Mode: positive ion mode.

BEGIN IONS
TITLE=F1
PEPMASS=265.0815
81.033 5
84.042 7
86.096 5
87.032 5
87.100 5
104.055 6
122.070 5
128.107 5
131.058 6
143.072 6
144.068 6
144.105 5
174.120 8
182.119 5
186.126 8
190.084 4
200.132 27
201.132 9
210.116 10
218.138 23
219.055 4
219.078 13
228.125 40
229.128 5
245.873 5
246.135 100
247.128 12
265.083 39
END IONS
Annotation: Ion formula probably C12H13N2O5+. The call may need more than this one scan. Much of the strong signal is not assigned to this ion. Eluted at 50 s.

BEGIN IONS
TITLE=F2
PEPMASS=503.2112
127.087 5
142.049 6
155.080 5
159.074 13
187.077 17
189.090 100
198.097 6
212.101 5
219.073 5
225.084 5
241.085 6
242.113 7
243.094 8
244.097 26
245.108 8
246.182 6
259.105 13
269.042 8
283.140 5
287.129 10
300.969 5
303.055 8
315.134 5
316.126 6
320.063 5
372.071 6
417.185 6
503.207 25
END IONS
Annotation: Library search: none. Formula: undetermined. Low-mass fragments fit 142.049 C6H8NO3+, 127.087 C6H11N2O+. Eluted at 42 s.

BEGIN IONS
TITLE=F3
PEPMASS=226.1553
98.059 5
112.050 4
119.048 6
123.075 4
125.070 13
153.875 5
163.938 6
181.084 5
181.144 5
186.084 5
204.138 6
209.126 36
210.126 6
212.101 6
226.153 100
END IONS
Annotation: Composition C11H20N3O2+; not identified further. A better scan would help confirm this. Eluted at 56 s.

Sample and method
Species: Homo sapiens
Mass spectrometer: maXis impact HD
Sample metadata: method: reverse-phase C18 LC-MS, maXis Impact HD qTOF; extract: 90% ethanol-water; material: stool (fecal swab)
Data set: American Gut Phase 1 - Metabolomics
